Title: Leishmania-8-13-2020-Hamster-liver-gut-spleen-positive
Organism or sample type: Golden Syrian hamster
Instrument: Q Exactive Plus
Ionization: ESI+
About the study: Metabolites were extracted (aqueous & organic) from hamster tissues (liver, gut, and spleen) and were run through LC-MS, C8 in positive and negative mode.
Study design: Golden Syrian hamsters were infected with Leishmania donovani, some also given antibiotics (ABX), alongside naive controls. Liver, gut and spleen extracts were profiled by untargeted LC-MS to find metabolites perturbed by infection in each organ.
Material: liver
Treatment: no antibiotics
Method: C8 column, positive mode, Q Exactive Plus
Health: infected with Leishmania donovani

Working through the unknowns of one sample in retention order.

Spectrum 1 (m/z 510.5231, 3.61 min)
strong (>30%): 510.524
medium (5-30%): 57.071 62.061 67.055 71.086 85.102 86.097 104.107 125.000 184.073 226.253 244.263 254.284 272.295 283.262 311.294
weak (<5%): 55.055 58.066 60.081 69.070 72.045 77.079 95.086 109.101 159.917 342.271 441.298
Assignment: By mass alone: 109.101 C8H13+, 104.107 C5H14NO+, 95.086 C7H11+, 86.097 C5H12N+, 85.102 C6H13+, 72.045 C3H6NO+, 71.086 C5H11+, 69.070 C5H9+, 67.055 C5H7+, 62.061 C2H8NO+, 60.081 C3H10N+, 58.066 C3H8N+, 57.071 C4H9+, 55.055 C4H7+. Often a marker: 104.107 (choline); isomers are possible.

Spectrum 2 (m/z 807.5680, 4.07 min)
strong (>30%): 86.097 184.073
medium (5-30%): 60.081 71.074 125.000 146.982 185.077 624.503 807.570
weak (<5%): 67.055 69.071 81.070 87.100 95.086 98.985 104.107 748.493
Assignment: Probably PC 38:6, C46H80NO8P, as [M+H]+. What was isolated is the M+1 isotope of that ion.

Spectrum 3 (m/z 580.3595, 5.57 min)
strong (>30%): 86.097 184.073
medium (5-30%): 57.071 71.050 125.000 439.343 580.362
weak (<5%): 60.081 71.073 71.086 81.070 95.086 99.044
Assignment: Tentative composition C28H55NO9P+. Class: Glycerophospholipids.
Peak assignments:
  57.071: C4H9+
  60.081: C3H10N+
  71.050: C4H7O+
  86.097: C5H12N+
  125.000: C2H6O4P+
  184.073: C5H15NO4P+
  439.343: C26H47O5+
  580.362: C28H55NO9P+ precursor

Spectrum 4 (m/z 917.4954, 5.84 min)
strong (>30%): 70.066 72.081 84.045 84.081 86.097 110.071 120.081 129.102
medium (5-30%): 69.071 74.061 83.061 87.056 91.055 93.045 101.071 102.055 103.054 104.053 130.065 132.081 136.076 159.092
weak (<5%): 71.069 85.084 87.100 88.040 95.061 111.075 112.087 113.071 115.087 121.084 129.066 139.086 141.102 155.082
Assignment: By mass alone: 159.092 C10H11N2+, 132.081 C9H10N+, 130.065 C9H8N+, 120.081 C8H10N+, 110.071 C5H8N3+, 103.054 C8H7+, 102.055 C4H8NO2+, 101.071 C4H9N2O+, 93.045 C5H5N2+, 91.055 C7H7+, 87.056 C3H7N2O+, 86.097 C5H12N+, 84.081 C5H10N+, 84.045 C4H6NO+, 83.061 C4H7N2+, 74.061 C3H8NO+, 72.081 C4H10N+, 70.066 C4H8N+, 69.071 C5H9+. Often a marker: 120.081 (phenylalanine immonium), 110.071 (histidine immonium), 84.081 (lysine or pipecolate immonium); isomers are possible.

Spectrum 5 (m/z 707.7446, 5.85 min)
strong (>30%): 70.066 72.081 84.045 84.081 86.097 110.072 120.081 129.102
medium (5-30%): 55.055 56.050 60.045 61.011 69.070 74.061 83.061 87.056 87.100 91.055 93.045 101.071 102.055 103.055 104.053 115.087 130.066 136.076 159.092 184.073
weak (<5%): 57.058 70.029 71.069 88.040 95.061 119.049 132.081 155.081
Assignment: By mass alone: 159.092 C10H11N2+, 130.066 C9H8N+, 120.081 C8H10N+, 115.087 C5H11N2O+, 110.072 C5H8N3+, 103.055 C8H7+, 102.055 C4H8NO2+, 101.071 C4H9N2O+, 93.045 C5H5N2+, 91.055 C7H7+, 87.056 C3H7N2O+, 86.097 C5H12N+, 84.081 C5H10N+, 84.045 C4H6NO+, 83.061 C4H7N2+, 74.061 C3H8NO+, 72.081 C4H10N+, 70.066 C4H8N+, 69.070 C5H9+, 60.045 C2H6NO+, 56.050 C3H6N+, 55.055 C4H7+. Often a marker: 120.081 (phenylalanine immonium), 110.072 (histidine immonium), 84.081 (lysine or pipecolate immonium); isomers are possible.

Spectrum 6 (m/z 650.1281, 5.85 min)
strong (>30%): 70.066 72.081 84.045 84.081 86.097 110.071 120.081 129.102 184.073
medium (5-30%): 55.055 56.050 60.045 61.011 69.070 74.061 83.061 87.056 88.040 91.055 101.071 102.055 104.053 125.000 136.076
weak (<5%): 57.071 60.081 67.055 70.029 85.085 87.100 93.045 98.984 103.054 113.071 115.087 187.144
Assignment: By mass alone: 120.081 C8H10N+, 110.071 C5H8N3+, 102.055 C4H8NO2+, 101.071 C4H9N2O+, 91.055 C7H7+, 88.040 C3H6NO2+, 87.056 C3H7N2O+, 86.097 C5H12N+, 84.081 C5H10N+, 84.045 C4H6NO+, 83.061 C4H7N2+, 74.061 C3H8NO+, 72.081 C4H10N+, 70.066 C4H8N+, 69.070 C5H9+, 60.045 C2H6NO+, 56.050 C3H6N+, 55.055 C4H7+. Often a marker: 120.081 (phenylalanine immonium), 110.071 (histidine immonium), 84.081 (lysine or pipecolate immonium); isomers are possible.

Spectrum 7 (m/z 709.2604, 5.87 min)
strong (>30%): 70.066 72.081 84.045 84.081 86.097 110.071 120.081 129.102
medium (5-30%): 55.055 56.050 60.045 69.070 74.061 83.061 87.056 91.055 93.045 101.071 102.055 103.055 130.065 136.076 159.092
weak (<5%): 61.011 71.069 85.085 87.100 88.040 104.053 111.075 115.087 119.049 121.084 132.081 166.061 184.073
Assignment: Candidate ion formulas, none certain: C24H45N4O20+, score 0.35. By mass alone: 159.092 C10H11N2+, 130.065 C9H8N+, 120.081 C8H10N+, 110.071 C5H8N3+, 103.055 C8H7+, 102.055 C4H8NO2+, 101.071 C4H9N2O+, 93.045 C5H5N2+, 91.055 C7H7+, 87.056 C3H7N2O+, 86.097 C5H12N+, 84.081 C5H10N+, 84.045 C4H6NO+, 83.061 C4H7N2+, 74.061 C3H8NO+, 72.081 C4H10N+, 70.066 C4H8N+, 69.070 C5H9+, 60.045 C2H6NO+, 56.050 C3H6N+, 55.055 C4H7+. Often a marker: 120.081 (phenylalanine immonium), 110.071 (histidine immonium), 84.081 (lysine or pipecolate immonium); isomers are possible.

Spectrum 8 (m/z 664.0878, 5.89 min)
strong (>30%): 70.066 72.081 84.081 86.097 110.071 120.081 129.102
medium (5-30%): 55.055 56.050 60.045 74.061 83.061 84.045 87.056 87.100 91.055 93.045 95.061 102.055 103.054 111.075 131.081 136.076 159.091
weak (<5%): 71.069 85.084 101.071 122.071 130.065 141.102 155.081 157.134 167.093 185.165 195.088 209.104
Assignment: Candidate ion formulas, none certain: C18H28N5O18P2+, score 0.35. By mass alone: 159.091 C10H11N2+, 131.081 C5H11N2O2+, 120.081 C8H10N+, 110.071 C5H8N3+, 103.054 C8H7+, 102.055 C4H8NO2+, 95.061 C5H7N2+, 93.045 C5H5N2+, 91.055 C7H7+, 87.056 C3H7N2O+, 86.097 C5H12N+, 84.081 C5H10N+, 84.045 C4H6NO+, 83.061 C4H7N2+, 74.061 C3H8NO+, 72.081 C4H10N+, 70.066 C4H8N+, 60.045 C2H6NO+, 56.050 C3H6N+, 55.055 C4H7+. Often a marker: 120.081 (phenylalanine immonium), 110.071 (histidine immonium), 86.097 (leucine or isoleucine immonium); isomers are possible.

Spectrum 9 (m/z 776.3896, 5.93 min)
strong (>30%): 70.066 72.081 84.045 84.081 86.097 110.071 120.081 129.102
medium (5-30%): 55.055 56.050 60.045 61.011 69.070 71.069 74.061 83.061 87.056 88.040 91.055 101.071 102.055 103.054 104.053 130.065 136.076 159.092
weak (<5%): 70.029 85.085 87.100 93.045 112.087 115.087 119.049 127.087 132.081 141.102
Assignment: By mass alone: 159.092 C10H11N2+, 130.065 C9H8N+, 120.081 C8H10N+, 110.071 C5H8N3+, 103.054 C8H7+, 102.055 C4H8NO2+, 101.071 C4H9N2O+, 91.055 C7H7+, 88.040 C3H6NO2+, 87.056 C3H7N2O+, 86.097 C5H12N+, 84.081 C5H10N+, 84.045 C4H6NO+, 83.061 C4H7N2+, 74.061 C3H8NO+, 72.081 C4H10N+, 70.066 C4H8N+, 69.070 C5H9+, 60.045 C2H6NO+, 56.050 C3H6N+, 55.055 C4H7+. Often a marker: 120.081 (phenylalanine immonium), 110.071 (histidine immonium), 84.081 (lysine or pipecolate immonium); isomers are possible.

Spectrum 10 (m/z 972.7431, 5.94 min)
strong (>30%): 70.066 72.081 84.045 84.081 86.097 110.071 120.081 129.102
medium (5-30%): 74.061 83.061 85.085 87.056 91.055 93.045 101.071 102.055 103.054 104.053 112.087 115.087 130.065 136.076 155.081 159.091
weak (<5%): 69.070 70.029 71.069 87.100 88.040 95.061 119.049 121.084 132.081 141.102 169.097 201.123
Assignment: By mass alone: 159.091 C10H11N2+, 130.065 C9H8N+, 120.081 C8H10N+, 115.087 C5H11N2O+, 112.087 C5H10N3+, 110.071 C5H8N3+, 103.054 C8H7+, 102.055 C4H8NO2+, 101.071 C4H9N2O+, 93.045 C5H5N2+, 91.055 C7H7+, 87.056 C3H7N2O+, 86.097 C5H12N+, 84.081 C5H10N+, 84.045 C4H6NO+, 83.061 C4H7N2+, 74.061 C3H8NO+, 72.081 C4H10N+, 70.066 C4H8N+. Often a marker: 120.081 (phenylalanine immonium), 110.071 (histidine immonium), 84.081 (lysine or pipecolate immonium); isomers are possible.

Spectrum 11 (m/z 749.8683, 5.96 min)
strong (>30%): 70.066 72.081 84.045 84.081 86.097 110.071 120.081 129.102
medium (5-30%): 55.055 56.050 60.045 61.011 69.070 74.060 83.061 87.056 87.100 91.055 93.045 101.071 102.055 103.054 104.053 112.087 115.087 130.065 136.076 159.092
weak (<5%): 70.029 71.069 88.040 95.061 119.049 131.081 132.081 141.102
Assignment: By mass alone: 159.092 C10H11N2+, 130.065 C9H8N+, 120.081 C8H10N+, 115.087 C5H11N2O+, 112.087 C5H10N3+, 110.071 C5H8N3+, 103.054 C8H7+, 102.055 C4H8NO2+, 101.071 C4H9N2O+, 93.045 C5H5N2+, 91.055 C7H7+, 87.056 C3H7N2O+, 86.097 C5H12N+, 84.081 C5H10N+, 84.045 C4H6NO+, 83.061 C4H7N2+, 74.060 C3H8NO+, 72.081 C4H10N+, 70.066 C4H8N+, 69.070 C5H9+, 60.045 C2H6NO+, 56.050 C3H6N+, 55.055 C4H7+. Often a marker: 120.081 (phenylalanine immonium), 110.071 (histidine immonium), 84.081 (lysine or pipecolate immonium); isomers are possible.

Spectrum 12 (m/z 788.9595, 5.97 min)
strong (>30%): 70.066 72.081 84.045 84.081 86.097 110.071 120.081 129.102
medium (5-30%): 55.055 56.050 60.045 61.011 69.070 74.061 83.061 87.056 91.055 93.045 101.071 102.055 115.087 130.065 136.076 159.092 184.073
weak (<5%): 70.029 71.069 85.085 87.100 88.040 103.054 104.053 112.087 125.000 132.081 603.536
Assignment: By mass alone: 159.092 C10H11N2+, 130.065 C9H8N+, 120.081 C8H10N+, 115.087 C5H11N2O+, 110.071 C5H8N3+, 102.055 C4H8NO2+, 101.071 C4H9N2O+, 93.045 C5H5N2+, 91.055 C7H7+, 87.056 C3H7N2O+, 86.097 C5H12N+, 84.081 C5H10N+, 84.045 C4H6NO+, 83.061 C4H7N2+, 74.061 C3H8NO+, 72.081 C4H10N+, 70.066 C4H8N+, 69.070 C5H9+, 60.045 C2H6NO+, 56.050 C3H6N+, 55.055 C4H7+. Often a marker: 120.081 (phenylalanine immonium), 110.071 (histidine immonium), 84.081 (lysine or pipecolate immonium); isomers are possible.

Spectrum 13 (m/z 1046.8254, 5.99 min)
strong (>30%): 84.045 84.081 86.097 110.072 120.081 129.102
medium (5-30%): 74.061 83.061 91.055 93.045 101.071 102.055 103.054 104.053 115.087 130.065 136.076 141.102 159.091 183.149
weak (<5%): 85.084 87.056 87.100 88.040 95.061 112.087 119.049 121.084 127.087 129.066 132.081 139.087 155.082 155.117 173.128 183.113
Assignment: By mass alone: 159.091 C10H11N2+, 130.065 C9H8N+, 120.081 C8H10N+, 115.087 C5H11N2O+, 110.072 C5H8N3+, 103.054 C8H7+, 102.055 C4H8NO2+, 101.071 C4H9N2O+, 93.045 C5H5N2+, 91.055 C7H7+, 86.097 C5H12N+, 84.081 C5H10N+, 84.045 C4H6NO+, 83.061 C4H7N2+, 74.061 C3H8NO+. Often a marker: 120.081 (phenylalanine immonium), 110.072 (histidine immonium), 86.097 (leucine or isoleucine immonium); isomers are possible.

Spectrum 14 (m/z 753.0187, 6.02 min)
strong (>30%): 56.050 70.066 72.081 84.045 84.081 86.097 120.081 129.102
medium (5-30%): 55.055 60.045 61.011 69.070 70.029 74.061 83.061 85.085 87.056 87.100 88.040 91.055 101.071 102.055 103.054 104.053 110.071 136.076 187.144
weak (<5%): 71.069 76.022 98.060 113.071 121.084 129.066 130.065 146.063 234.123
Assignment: By mass alone: 120.081 C8H10N+, 110.071 C5H8N3+, 103.054 C8H7+, 102.055 C4H8NO2+, 101.071 C4H9N2O+, 91.055 C7H7+, 88.040 C3H6NO2+, 87.056 C3H7N2O+, 86.097 C5H12N+, 84.081 C5H10N+, 84.045 C4H6NO+, 83.061 C4H7N2+, 74.061 C3H8NO+, 72.081 C4H10N+, 70.066 C4H8N+, 70.029 C3H4NO+, 69.070 C5H9+, 60.045 C2H6NO+, 56.050 C3H6N+, 55.055 C4H7+. Often a marker: 120.081 (phenylalanine immonium), 110.071 (histidine immonium), 86.097 (leucine or isoleucine immonium); isomers are possible.

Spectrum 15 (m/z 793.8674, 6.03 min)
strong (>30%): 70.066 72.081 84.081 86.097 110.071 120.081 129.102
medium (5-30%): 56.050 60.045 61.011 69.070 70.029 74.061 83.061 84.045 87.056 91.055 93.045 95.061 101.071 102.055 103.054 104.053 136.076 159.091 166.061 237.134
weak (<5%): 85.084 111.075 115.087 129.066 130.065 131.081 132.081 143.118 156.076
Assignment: By mass alone: 159.091 C10H11N2+, 120.081 C8H10N+, 110.071 C5H8N3+, 103.054 C8H7+, 102.055 C4H8NO2+, 101.071 C4H9N2O+, 95.061 C5H7N2+, 93.045 C5H5N2+, 91.055 C7H7+, 87.056 C3H7N2O+, 86.097 C5H12N+, 84.081 C5H10N+, 84.045 C4H6NO+, 83.061 C4H7N2+, 74.061 C3H8NO+, 72.081 C4H10N+, 70.066 C4H8N+, 70.029 C3H4NO+, 69.070 C5H9+, 60.045 C2H6NO+, 56.050 C3H6N+. Often a marker: 120.081 (phenylalanine immonium), 110.071 (histidine immonium), 86.097 (leucine or isoleucine immonium); isomers are possible.

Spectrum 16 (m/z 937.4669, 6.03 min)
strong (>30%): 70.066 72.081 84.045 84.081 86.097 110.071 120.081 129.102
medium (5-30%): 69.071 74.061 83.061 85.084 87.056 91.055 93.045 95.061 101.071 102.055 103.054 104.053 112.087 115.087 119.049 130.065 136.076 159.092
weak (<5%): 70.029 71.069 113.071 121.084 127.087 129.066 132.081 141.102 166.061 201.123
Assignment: By mass alone: 159.092 C10H11N2+, 130.065 C9H8N+, 120.081 C8H10N+, 115.087 C5H11N2O+, 110.071 C5H8N3+, 103.054 C8H7+, 102.055 C4H8NO2+, 101.071 C4H9N2O+, 95.061 C5H7N2+, 93.045 C5H5N2+, 91.055 C7H7+, 87.056 C3H7N2O+, 86.097 C5H12N+, 84.081 C5H10N+, 84.045 C4H6NO+, 83.061 C4H7N2+, 74.061 C3H8NO+, 72.081 C4H10N+, 70.066 C4H8N+, 69.071 C5H9+. Often a marker: 120.081 (phenylalanine immonium), 110.071 (histidine immonium), 86.097 (leucine or isoleucine immonium); isomers are possible.
